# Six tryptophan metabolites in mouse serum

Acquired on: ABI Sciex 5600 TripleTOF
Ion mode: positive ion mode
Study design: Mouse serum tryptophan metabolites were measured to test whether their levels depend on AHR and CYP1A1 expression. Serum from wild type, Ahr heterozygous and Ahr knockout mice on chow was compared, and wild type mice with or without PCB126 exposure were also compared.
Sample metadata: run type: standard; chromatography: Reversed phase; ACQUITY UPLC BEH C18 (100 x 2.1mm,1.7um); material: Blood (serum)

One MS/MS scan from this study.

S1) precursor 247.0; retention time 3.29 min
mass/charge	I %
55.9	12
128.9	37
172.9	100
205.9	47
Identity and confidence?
Likely inorganic or metal-containing ion. A better scan would help confirm this.
